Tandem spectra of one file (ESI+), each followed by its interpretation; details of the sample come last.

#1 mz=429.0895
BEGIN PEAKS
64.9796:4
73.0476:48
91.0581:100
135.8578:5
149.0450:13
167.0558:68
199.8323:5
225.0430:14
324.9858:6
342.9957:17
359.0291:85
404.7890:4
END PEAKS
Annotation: Likely siloxane background ion. (p = 0.95). Elutes at 4 s.

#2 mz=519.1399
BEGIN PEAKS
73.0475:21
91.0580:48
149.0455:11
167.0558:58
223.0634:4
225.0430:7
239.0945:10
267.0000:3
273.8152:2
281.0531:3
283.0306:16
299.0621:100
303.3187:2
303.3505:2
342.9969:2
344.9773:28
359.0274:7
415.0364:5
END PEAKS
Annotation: Likely siloxane background ion. (p = 0.95). Elutes at 4 s.

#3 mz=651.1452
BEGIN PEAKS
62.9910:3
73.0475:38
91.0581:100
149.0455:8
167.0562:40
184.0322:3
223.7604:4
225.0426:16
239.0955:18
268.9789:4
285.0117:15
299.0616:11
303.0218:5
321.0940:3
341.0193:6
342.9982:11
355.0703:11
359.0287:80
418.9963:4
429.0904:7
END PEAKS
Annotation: Likely siloxane background ion. (p = 0.95). Elutes at 6 s.

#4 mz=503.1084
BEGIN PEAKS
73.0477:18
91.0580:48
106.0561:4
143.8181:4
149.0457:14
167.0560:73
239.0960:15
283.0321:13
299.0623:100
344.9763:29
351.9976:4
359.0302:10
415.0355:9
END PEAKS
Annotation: Likely siloxane background ion. (p = 0.95). Elutes at 7 s.

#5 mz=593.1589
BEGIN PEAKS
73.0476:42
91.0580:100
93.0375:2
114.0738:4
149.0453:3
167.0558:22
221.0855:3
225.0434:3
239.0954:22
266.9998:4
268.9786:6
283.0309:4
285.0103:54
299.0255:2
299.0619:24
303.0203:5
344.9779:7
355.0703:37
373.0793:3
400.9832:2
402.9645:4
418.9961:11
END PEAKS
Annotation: Likely siloxane background ion. (p = 0.95). Elutes at 9 s.

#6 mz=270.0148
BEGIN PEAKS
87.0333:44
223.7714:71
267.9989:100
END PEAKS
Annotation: Tentative composition C8H10NNaO6P+. Elutes at 10 s.

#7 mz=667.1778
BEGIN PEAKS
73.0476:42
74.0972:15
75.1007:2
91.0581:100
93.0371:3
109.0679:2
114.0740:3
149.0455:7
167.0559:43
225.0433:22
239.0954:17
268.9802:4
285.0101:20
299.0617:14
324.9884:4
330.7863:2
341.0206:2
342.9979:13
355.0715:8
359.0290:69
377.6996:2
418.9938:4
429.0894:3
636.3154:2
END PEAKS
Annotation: Likely siloxane background ion. (p = 0.95). Elutes at 16 s.

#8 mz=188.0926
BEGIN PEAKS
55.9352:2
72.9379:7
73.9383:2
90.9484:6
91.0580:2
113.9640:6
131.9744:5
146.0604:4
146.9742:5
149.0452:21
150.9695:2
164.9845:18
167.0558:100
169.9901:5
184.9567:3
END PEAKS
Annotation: Likely siloxane background ion. (p = 0.95). Elutes at 20 s.

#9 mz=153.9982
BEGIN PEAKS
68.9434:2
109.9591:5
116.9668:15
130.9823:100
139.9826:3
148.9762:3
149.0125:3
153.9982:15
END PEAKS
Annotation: Likely inorganic or metal-containing ion. (p = 0.80). Elutes at 23 s.

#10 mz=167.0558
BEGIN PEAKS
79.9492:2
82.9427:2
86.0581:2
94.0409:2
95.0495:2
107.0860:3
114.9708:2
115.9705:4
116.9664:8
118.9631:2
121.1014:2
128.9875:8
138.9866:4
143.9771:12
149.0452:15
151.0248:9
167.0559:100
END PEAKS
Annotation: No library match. No formula scored well. Mass differences fit H2O to 149.0452. Elutes at 25 s.

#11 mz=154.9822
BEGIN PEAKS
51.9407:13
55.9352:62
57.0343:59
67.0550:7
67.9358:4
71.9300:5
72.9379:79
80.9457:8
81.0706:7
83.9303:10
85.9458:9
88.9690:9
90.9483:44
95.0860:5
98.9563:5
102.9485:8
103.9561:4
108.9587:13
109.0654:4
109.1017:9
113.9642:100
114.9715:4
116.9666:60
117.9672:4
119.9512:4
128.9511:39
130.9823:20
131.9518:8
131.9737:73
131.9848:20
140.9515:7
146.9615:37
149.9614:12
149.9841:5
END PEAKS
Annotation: Likely inorganic or metal-containing ion. (p = 0.80). Elutes at 27 s.

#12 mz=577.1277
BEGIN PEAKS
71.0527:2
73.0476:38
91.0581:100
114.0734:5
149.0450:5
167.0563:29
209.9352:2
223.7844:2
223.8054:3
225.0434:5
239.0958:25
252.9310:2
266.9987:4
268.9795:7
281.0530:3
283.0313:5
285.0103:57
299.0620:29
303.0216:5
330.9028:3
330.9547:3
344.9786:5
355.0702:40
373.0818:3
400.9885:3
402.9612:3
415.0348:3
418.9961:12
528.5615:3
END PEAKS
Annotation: Likely siloxane background ion. (p = 0.95). Elutes at 37 s.

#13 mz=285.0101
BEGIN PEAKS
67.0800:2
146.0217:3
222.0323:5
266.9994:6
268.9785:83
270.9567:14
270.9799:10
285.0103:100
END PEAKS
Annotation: Likely inorganic or metal-containing ion. (p = 0.80). Elutes at 45 s.

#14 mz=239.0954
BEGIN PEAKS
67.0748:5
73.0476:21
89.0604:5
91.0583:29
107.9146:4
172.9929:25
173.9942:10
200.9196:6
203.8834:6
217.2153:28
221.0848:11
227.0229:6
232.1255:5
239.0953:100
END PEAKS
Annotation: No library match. No formula scored well. Mass differences fit H2O to 221.0848. Elutes at 45 s.

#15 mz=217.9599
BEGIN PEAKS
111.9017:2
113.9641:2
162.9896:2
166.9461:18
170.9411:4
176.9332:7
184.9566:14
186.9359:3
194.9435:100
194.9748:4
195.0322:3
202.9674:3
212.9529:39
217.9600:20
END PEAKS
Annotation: Likely inorganic or metal-containing ion. (p = 0.80). Elutes at 47 s.

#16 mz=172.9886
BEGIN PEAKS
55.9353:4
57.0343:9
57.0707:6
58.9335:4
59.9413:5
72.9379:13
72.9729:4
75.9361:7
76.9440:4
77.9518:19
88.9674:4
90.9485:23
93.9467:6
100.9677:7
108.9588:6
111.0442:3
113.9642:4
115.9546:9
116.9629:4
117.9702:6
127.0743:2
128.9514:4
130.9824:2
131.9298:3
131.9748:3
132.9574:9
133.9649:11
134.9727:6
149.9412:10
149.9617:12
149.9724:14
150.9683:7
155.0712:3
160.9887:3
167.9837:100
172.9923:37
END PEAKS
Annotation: Likely inorganic or metal-containing ion. (p = 0.80). Elutes at 50 s.

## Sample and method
Instrument: Q Exactive HF
Run type: standard
Project: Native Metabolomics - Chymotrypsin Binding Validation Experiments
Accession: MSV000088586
